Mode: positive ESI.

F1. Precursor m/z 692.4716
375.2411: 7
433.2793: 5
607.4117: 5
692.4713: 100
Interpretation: Fragment formulas: 433.2793 C22H34N8Na+, 375.2411 C23H32N2NaO+. Tentative composition C39H59N9NaO+. RT = 536 s

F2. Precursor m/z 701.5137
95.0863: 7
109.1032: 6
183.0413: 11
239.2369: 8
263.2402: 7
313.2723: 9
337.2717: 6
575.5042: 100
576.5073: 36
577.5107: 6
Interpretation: Assigned ions: 575.5042 C37H67O4+, 313.2723 C19H37O3+, 239.2369 C16H31O+, 183.0413 C5H12O5P+, 95.0863 C7H11+. Likely formula C39H73O8P ([M+H]+, ion C39H74O8P+). Class: Glycerophospholipids. RT = 596 s.
Structure candidates for C39H73O8P [M+H]+, most likely first: 1-palmitoyl-2-linoleoyl-glycero-3-phosphoethanol, CCCCCC=CCC=CCCCCCCCC(=O)OC(COC(=O)CCCCCCCCCCCCCCC)COP(=O)(O)OCC, p=0.30; CCCCCC=CCC=CCCCCCCCC(=O)OCC(COP(=O)(O)OCC)OC(=O)CCCCCCCCCCCCCCC, p=0.13; CCCCCC=CCC=CCCCCCCCC(=O)OC(COC(=O)C(C)CCCCCCCCCCCCC)COP(=O)(O)OCC, p=0.03; none of these, p=0.54

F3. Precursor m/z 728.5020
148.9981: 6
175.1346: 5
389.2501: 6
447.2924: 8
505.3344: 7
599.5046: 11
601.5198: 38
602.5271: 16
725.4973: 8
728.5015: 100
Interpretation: No formula scored well. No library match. RT = 563 s

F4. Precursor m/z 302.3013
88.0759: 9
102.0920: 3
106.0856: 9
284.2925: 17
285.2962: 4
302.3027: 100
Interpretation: Low-mass fragments fit 102.0920 C5H12NO+, 88.0759 C4H10NO+. No formula scored well. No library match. RT = 364 s

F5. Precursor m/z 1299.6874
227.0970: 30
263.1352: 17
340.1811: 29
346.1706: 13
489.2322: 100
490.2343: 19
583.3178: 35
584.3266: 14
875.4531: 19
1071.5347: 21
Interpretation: No formula scored well. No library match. RT = 318 s

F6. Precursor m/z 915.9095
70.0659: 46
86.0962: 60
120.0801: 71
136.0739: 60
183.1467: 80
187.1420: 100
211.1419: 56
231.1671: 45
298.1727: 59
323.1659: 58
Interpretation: Low-mass fragments fit 120.0801 C8H10N+, 86.0962 C5H12N+. Commonly read as 120.0801 (phenylalanine immonium), 86.0962 (leucine or isoleucine immonium), though other structures fit. No formula scored well. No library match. RT = 325 s

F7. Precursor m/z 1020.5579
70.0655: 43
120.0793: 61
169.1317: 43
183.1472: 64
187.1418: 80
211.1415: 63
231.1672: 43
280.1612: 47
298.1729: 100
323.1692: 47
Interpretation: Low-mass fragments fit 70.0655 C4H8N+. Commonly read as 70.0655 (proline immonium), though other structures fit. No formula scored well. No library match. RT = 324 s

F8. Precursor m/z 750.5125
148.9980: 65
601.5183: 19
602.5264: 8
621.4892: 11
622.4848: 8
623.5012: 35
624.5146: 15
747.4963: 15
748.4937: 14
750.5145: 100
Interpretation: [M+Na]+ of C41H75O8P; a weak lead is CCCCCC=CCC=CCC=CCCCCCCC(=O)OC(COC(=O)CCCCCCCCCCCCCCC)COP(=O)(O)OCC or something close to it. Class: Glycerophospholipids. The selected precursor is its M+1 isotope peak. RT = 561 s

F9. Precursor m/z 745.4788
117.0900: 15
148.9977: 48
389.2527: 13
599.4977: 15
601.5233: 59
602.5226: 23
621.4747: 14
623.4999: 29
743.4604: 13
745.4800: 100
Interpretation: Likely formula C41H71O8P ([M+Na]+, ion C41H71NaO8P+). Class: Glycerophospholipids. A better scan would help confirm this. RT = 574 s.
Structure candidates for C41H71O8P [M+Na]+, most likely first: CCC=CCC=CCC=CCCCCCCCC(=O)OC(COC(=O)CCCCCCCC=CCC=CCCCCC)COP(=O)(O)OCC, p=0.30; none of these, p=0.70

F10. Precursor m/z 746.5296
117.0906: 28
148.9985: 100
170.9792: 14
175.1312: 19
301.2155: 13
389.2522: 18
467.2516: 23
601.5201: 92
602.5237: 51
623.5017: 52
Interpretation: No formula scored well. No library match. RT = 576 s

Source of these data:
Source given for the study: food metagenome
MS platform: maXis
Preparation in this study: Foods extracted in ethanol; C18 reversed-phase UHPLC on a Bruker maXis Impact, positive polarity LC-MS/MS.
This injection: dose: 10x dilution; method: C18 RP-UHPLC, positive mode, maXis Impact; extract: ethanol; material: food
Study: FOOD Project - Plate 1
Keywords: Global FoodOmics, plate_1, simple and complex
Accession: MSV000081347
